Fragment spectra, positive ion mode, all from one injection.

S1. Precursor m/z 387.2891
109.1029  4
115.0761  6 C6H11O2+
119.0876  4
133.1023  7
135.1169  5 C10H15+
145.1020  5 C11H13+
147.1178  7
149.1353  4
159.1169  12 C12H15+
161.1329  16 C12H17+
173.1312  10
199.1474  6 C15H19+
209.1529  5 C13H21O2+
213.1660  7
227.1808  6
337.2518  22 C24H33O+
352.3204  8
355.2659  12
369.2782  100 C25H37O2+
370.2814  20
371.2809  5
387.2890  95 C25H39O3+ precursor
Call: C25H39O3+; most likely C25H42O5 as [M+H-2H2O]+. No structure assigned. Likely class: Steroids and steroid derivatives. A better scan would help confirm this. (p = 0.78). tR 345 s.
Chance of each structure for C25H42O5 [M+H-2H2O]+: COC(=O)CCC(C)C1CCC2C3C(O)C(O)C4CC(O)CCC4(C)C3CCC12C, p=7%; COC(=O)CCC(C)C1CCC2C3C(O)CC4(O)CC(O)CCC4(C)C3CCC12C, p=5%; none of these, p=88%

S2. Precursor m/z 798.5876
145.1004  4
201.1641  4
309.2581  23 C23H33+
337.2548  9
355.2635  28 C24H35O2+
356.2628  8
371.2605  6
373.2747  55 C24H37O3+
374.2774  11
375.2773  4
389.2595  5
391.2846  98 C24H39O4+
392.2851  26
406.2958  7 C24H40NO4+
408.3120  40 C24H42NO4+
409.3133  12
411.2491  21
413.2656  100
414.2713  17
431.2808  5
605.3901  5
798.5937  6 C48H80NO8+ precursor
Call: The ion is C48H80NO8+. This ion alone may not settle the call. (p = 0.98). tR 358 s.

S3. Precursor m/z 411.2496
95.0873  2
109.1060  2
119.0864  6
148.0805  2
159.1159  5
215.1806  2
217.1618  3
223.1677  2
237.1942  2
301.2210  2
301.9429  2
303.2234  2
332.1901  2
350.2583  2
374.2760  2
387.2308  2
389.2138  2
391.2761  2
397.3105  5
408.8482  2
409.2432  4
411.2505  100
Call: Ion formula probably C24H36NaO4+. tR 362 s.

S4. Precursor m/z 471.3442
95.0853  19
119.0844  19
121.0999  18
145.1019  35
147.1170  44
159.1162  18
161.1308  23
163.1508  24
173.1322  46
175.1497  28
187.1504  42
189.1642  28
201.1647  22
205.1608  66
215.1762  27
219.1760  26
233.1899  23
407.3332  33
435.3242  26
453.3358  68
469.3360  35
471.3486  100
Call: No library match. Formula: undetermined. Losses from the precursor: 2 H2O to 435.3242. Fragments with one fitting formula: 173.1322 C13H17+, 159.1162 C12H15+, 147.1170 C11H15+, 95.0853 C7H11+. tR 363 s.

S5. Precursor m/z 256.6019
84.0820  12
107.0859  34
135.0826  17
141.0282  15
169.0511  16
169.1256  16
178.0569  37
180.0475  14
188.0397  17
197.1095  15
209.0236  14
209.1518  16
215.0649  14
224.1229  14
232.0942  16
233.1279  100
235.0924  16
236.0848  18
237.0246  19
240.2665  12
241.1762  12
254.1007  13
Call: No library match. Formula: undetermined. tR 367 s.

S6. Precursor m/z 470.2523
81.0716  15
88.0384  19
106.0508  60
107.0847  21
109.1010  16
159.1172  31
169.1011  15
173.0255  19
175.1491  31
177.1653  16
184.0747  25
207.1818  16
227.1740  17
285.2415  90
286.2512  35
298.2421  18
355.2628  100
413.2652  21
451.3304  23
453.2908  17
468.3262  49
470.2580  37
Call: Ion formula probably C20H41NO9P+. A better scan would help confirm this. tR 374 s.

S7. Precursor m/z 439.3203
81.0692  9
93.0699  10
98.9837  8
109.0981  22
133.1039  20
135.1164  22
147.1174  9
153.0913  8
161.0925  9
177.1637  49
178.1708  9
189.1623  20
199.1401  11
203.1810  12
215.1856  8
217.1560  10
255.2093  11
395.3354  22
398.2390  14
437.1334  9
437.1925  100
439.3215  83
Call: Ion formula probably C29H43O3+. tR 375 s.

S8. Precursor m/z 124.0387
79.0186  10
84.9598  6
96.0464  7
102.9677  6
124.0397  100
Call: Ion formula probably C6H6NO2+. A better scan would help confirm this. tR 376 s.

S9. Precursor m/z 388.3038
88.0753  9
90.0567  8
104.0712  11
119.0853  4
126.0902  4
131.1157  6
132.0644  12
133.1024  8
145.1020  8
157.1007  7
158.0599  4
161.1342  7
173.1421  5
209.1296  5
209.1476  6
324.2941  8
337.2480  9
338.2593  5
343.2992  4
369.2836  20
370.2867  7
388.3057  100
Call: Ion formula probably C21H42NO5+. A better scan would help confirm this. tR 377 s.

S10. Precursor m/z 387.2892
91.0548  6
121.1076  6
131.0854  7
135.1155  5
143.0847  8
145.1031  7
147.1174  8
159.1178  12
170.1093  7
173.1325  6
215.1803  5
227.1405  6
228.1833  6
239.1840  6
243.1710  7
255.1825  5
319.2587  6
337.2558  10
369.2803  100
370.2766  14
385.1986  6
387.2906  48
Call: The ion is C25H39O3+. tR 380 s.

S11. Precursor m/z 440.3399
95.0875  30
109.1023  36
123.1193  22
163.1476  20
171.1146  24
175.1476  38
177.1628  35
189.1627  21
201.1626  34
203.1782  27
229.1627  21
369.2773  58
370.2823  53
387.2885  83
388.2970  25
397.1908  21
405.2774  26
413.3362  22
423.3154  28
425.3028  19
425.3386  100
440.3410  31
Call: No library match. Formula: undetermined. Fragments with one fitting formula: 163.1476 C12H19+. tR 381 s.

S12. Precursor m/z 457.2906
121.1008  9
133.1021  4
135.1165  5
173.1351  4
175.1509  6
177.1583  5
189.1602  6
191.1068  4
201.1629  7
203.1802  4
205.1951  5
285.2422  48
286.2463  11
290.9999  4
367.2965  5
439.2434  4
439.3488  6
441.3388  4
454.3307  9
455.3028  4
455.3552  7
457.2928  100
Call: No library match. Tentative formulas, best first: C23H41N2O7+ (50% of fragment height). Fragments with one fitting formula: 135.1165 C10H15+, 121.1008 C9H13+. tR 394 s.

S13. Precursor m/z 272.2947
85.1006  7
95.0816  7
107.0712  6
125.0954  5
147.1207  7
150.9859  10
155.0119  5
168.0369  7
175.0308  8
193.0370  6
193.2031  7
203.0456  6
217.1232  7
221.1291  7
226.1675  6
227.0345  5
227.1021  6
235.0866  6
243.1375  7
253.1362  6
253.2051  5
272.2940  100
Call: Ion formula probably C17H38NO+. tR 395 s.

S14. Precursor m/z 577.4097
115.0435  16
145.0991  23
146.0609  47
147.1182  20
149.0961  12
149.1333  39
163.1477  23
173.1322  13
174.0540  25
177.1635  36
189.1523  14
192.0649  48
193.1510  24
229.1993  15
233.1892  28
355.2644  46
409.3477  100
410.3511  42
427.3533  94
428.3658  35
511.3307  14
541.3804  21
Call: The ion is C34H57O7+. A better scan would help confirm this. tR 400 s.

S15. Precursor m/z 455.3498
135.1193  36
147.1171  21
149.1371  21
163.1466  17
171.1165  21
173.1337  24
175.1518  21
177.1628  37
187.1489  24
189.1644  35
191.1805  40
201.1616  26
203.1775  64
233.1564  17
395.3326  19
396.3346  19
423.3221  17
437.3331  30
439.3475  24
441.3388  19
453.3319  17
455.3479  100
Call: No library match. Formula: undetermined. Fragments with one fitting formula: 171.1165 C13H15+, 147.1171 C11H15+. tR 402 s.

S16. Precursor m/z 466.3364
92.0521  4 C3H10NS+
121.1018  6 C9H13+
135.1156  4
161.1327  5 C12H17+
174.0970  7
187.1472  6 C14H19+
211.1460  8
213.1649  4
215.1428  5 C15H19O+
215.1788  6 C16H23+
227.1817  4
229.1596  4
229.2000  8
321.2544  5
339.2677  17 C24H35O+
430.3141  100 C27H44NOS+
431.3201  18
432.3233  4
448.3233  39 C27H46NO2S+
449.3246  11
464.3577  4
466.3384  31 C27H48NO3S+ precursor
Call: [M+H]+ of C27H47NO3S; a weak lead is CSCCNC(=O)CCC(C)C1CCC2C3CCC4CC(O)CCC4(C)C3CC(O)C12C or something close to it. (p = 0.52). tR 403 s.
Chance of each structure for C27H47NO3S [M+H]+: CSCCNC(=O)CCC(C)C1CCC2C3CCC4CC(O)CCC4(C)C3CC(O)C12C, p=41%; CSCCNC(=O)CCC(C)C1CCC2C3C(O)CC4CC(O)CCC4(C)C3CCC12C, p=21%; none of these, p=38%

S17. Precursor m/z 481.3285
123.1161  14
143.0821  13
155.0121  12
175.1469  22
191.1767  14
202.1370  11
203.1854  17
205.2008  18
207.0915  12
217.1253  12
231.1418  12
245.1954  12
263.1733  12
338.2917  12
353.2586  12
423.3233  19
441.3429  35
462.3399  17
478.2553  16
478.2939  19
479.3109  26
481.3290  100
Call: The ion is C29H46NaO4+. This ion alone may not settle the call. tR 406 s.

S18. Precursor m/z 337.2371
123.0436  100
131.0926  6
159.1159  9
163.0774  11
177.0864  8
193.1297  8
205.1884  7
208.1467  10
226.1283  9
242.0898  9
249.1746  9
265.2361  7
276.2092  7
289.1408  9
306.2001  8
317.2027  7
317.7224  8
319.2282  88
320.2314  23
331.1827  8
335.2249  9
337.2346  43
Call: C20H33O4+; most likely C20H32O4 as [M+H]+. No structure assigned. tR 407 s.

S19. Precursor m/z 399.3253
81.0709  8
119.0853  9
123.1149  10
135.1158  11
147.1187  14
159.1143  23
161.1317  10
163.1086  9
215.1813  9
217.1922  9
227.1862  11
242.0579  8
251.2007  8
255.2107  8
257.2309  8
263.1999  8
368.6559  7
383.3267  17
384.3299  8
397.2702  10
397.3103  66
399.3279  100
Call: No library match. Formula: undetermined. Fragments with one fitting formula: 161.1317 C12H17+, 119.0853 C9H11+. tR 412 s.

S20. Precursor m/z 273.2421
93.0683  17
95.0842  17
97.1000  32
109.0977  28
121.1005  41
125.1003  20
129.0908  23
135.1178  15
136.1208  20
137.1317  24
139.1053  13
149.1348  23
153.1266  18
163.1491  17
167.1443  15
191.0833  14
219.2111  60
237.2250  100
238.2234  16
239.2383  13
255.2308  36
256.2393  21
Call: The ion is C16H33O3+. tR 419 s.

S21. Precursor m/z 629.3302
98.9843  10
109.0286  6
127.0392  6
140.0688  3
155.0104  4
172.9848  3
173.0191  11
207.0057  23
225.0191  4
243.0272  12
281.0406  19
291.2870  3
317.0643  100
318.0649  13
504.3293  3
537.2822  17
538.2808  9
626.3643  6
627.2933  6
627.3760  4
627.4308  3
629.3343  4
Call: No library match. Formula: undetermined. Fragments with one fitting formula: 127.0392 C6H7O3+, 109.0286 C6H5O2+. tR 420 s.

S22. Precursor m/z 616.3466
86.0588  16
142.0244  9
147.1110  6
160.1909  7
161.1313  6
162.0568  7
204.0861  7 C8H14NO5+
207.0005  9
208.0573  10
243.0251  12
268.0584  17 C8H15NO7P+
273.1839  8 C18H25O2+
286.0673  100 C8H17NO8P+
287.0692  6
297.2476  6
317.0874  6 C13H17O9+
373.2314  7
450.6935  6
599.3510  5
613.3256  6
614.3712  9
616.3436  95 C27H55NO12P+ precursor
Call: Ion formula probably C27H55NO12P+. A better scan would help confirm this. (p = 0.57). tR 422 s.
Chance of each structure for C27H54NO12P [M+H]+: CCCCCCCCCCCCCCCC(=O)OCC(O)COP(=O)(O)OCCNCC1(O)OCC(O)C(O)C1O, p=19%; CCCCCCCCCCCCCCCC(=O)OC(CO)COP(=O)(O)OCCNCC1(O)OCC(O)C(O)C1O, p=6%; none of these, p=75%

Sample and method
Organism: Mus musculus
Acquired on: Bruker impact HD (Q-TOF)
Preparation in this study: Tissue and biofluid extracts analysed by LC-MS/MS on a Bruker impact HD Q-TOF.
Sample metadata: time: embryonic day 17.5; treatment: saline (vehicle control)
Data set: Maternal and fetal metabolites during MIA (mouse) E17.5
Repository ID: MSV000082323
